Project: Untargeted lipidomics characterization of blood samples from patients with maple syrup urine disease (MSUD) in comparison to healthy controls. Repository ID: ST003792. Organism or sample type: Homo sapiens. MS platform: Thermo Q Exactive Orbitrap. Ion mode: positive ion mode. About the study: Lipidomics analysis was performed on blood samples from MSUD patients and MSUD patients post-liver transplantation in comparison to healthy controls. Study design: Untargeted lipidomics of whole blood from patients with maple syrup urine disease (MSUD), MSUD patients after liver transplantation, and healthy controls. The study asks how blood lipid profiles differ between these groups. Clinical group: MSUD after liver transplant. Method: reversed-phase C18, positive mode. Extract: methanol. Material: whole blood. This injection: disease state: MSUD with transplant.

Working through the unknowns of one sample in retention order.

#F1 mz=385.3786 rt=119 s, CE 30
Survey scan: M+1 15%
53.613 11
91.057 12
91.552 25
99.620 12
99.662 13
148.365 11
163.899 12
324.326 100 C21H42NO+ (loss of C2H7NO)
ID: Ion formula probably C23H49N2O2+. (p = 0.81).
Ranked candidates for C23H48N2O2 [M+H]+: N,N-dimethyl-3-(octadecanoylamino)propan-1-amine oxide, CCCCCCCCCCCCCCCCCC(=O)NCCC[N+](C)(C)[O-]: 35%; not listed: 65%

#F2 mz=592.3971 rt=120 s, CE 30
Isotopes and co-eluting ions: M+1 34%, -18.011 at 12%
73.913 42
81.070 100 C6H9+
127.075 39 C7H11O2+
183.101 44
201.112 90 C10H17O4+
294.314 50
524.204 38
ID: Ion formula probably C30H59NO8P+. This scan alone may not settle the call. (p = 0.72)

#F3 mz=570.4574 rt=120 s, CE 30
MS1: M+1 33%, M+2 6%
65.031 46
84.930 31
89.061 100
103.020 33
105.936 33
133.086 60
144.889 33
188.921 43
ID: Ion formula probably C29H64NO9+. This scan alone may not settle the call. Some main peaks are unassigned, so the spectrum may be mixed.

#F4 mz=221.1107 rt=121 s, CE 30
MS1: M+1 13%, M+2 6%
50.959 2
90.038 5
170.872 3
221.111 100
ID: [M+H]+ of C12H16N2S, probably Xylazine, Cc1cccc(C)c1NC1=NCCCS1.

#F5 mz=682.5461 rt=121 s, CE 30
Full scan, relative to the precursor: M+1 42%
69.071 17 C5H9+
70.024 13
83.086 21 C6H11+
89.060 100
92.035 15
94.932 14
95.086 25 C7H11+
97.102 18 C7H13+
133.086 39
159.125 17
401.750 17
408.133 17
612.136 18
678.641 18
ID: [M+NH4]+ of C36H72O10; a weak lead is CCCCCCCCC=CCCCCCCCCOCCOCCOCCOCCOCCOCCOCCOCCOCCO or something close to it. Class: Organooxygen compounds. This scan alone may not settle the call. (p = 0.55).
Ranked candidates for C36H72O10 [M+NH4]+: CCCCCCCCC=CCCCCCCCCOCCOCCOCCOCCOCCOCCOCCOCCOCCO: 55%; not listed: 45%

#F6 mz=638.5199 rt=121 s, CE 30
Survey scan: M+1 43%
69.071 14 C5H9+
83.086 32 C6H11+
89.060 100
97.102 22 C7H13+
133.086 40
282.152 15
367.145 14
434.756 16
540.421 14
540.514 16
ID: Ion C34H72NO9+, likely [M+NH4]+ of C34H68O9; structure open. (p = 0.72).
Ranked candidates for C34H68O9 [M+NH4]+: CCCCCCCCC=CCCCCCCCCOCCOCCOCCOCCOCCOCCOCCOCCO: 21%; not listed: 79%

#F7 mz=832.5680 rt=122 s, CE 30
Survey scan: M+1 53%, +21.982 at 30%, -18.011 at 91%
58.897 6
81.060 7
184.074 100 C5H15NO4P+
188.198 8
190.035 7 C6H8NO6+
217.940 8
694.357 8
709.388 9
ID: Ion C44H83NO11P+, likely [M+H]+ of C44H82NO11P; structure open. (p = 0.72).
Ranked candidates for C44H82NO11P [M+H]+: p-isopgf2-pc, CCCCCCCCCCCCCCCC(=O)OCC(COP(=O)([O-])OCC[N+](C)(C)C)OC(=O)CCCC=CCC1C(O)CC(O)C1C=CC(O)CCCCC: 30%; not listed: 70%

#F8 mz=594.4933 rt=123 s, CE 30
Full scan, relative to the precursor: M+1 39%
69.071 21 C5H9+
89.060 100
97.101 26 C7H13+
133.086 43
147.132 19
192.117 17
ID: Ion formula probably C32H68NO8+. (p = 0.59).
Ranked candidates for C32H64O8 [M+NH4]+: CCCCCCCCCCCCCCCOCCOCCOCCOCCOCCOCCC(=O)OC(C)(C)C: 9%; CCCCCCCCCCCCCCCCOCCOCCOCCOCCOCCOCC(=O)OC(C)(C)C: 4%; not listed: 87%

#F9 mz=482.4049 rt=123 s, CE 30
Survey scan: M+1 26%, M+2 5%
57.071 24 C4H9+
85.102 25 C6H13+
89.060 100
107.973 20
110.119 22
133.086 68
219.149 26
366.167 25
468.527 25
ID: The ion is C25H56NO7+. This scan alone may not settle the call. (p = 0.97)

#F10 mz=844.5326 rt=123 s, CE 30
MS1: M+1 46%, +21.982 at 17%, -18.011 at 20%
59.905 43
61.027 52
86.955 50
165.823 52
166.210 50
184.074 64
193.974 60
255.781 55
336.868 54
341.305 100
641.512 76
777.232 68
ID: Ion formula probably C44H79NO12P+. This scan alone may not settle the call. Some main peaks are unassigned, so the spectrum may be mixed.

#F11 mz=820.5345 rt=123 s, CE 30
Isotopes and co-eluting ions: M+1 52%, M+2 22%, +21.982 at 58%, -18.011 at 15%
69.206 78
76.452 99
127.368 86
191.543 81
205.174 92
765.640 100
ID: Ion formula probably C42H79NO12P+. This scan alone may not settle the call. Some main peaks are unassigned, so the spectrum may be mixed.

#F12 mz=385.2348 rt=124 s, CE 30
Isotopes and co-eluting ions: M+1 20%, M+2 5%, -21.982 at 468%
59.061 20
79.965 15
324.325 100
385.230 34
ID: The ion is C22H34NaO4+. This ion alone may not settle the call. Some main peaks are unassigned, so the spectrum may be mixed.

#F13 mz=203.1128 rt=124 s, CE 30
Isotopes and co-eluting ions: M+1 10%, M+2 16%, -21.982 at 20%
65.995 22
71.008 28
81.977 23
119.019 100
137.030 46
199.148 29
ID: Likely magnesium adduct ion: MgC8H19O4+. This scan alone may not settle the call. (p = 0.78)

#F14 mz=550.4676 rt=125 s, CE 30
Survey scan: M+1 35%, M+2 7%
69.071 20 C5H9+
71.086 10 C5H11+
83.086 26 C6H11+
85.039 10
88.113 10
89.060 100
97.102 23 C7H13+
124.089 10
127.844 11
133.086 48
163.904 11
177.113 19
214.131 11
316.758 11
342.696 11
ID: [M+NH4]+ of C30H60O7; a weak lead is CCCCCCCCC=CCCCCCCCCOCCOCCOCCOCCOCCOCCO or something close to it. (p = 0.57).
Ranked candidates for C30H60O7 [M+NH4]+: CCCCCCCCC=CCCCCCCCCOCCOCCOCCOCCOCCOCCO: 57%; not listed: 43%

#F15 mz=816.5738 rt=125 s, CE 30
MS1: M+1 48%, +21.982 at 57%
64.919 3
86.097 7 C5H12N+
184.073 100 C5H15NO4P+
236.262 4
611.688 5
657.522 4
761.574 4 C42H82O9P+ (loss of C2HNO)
ID: Probably PC 36:3;O2, C44H82NO10P, as [M+H]+. (p = 0.72)

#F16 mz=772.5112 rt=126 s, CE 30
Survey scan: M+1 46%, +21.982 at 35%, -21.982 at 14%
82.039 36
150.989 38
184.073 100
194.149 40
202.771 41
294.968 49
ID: Probably PS 35:3, C41H74NO10P, as [M+H]+. Some main peaks are unassigned, so the spectrum may be mixed.

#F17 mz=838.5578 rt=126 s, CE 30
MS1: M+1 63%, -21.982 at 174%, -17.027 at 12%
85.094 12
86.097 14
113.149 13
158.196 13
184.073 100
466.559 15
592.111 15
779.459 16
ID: Ion formula probably C44H82NNaO10P+. This ion alone may not settle the call.

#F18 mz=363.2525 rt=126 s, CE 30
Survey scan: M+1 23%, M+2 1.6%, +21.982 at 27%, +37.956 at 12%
51.953 6
57.071 100 C4H9+
149.023 97 C8H5O3+
216.983 7
246.247 6
269.048 7
352.955 8
ID: [M+H]+ of C22H34O4; a weak lead is Diheptyl phthalate, CCCCCCCOC(=O)c1ccccc1C(=O)OCCCCCCC or something close to it. (p = 0.67).
Ranked candidates for C22H34O4 [M+H]+: Diisoheptyl phthalate, CC(C)CCCCOC(=O)c1ccccc1C(=O)OCCCCC(C)C: 23%; Diheptyl phthalate, CCCCCCCOC(=O)c1ccccc1C(=O)OCCCCCCC: 14%; not listed: 63%

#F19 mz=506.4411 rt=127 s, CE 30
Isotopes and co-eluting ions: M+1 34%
57.071 15 C4H9+
69.071 18 C5H9+
83.086 20 C6H11+
88.112 27
89.060 100
90.996 13
97.101 19 C7H13+
133.086 51
358.246 20
ID: Ion formula probably C28H60NO6+. (p = 0.66)

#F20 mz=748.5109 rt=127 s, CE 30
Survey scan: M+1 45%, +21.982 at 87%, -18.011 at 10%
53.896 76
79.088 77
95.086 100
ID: Ion formula probably C39H75NO10P+.

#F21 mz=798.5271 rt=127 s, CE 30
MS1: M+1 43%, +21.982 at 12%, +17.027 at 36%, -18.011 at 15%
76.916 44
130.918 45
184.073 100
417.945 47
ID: [M+H-H2O]+ of C43H78NO11P; a weak lead is CCCCCCCCCCCCCCC(=O)OC(COC(=O)CCCC=CCC1C(O)CC(=O)C1C=CC(O)CCCCC)COP(=O)([O-])OCC[N+](C)(C)C or something close to it. Some main peaks are unassigned, so the spectrum may be mixed.

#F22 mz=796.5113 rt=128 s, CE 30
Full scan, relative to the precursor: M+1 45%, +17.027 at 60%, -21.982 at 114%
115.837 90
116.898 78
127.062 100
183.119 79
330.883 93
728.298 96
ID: Ion formula probably C43H75NO10P+. This scan alone may not settle the call. Some main peaks are unassigned, so the spectrum may be mixed.
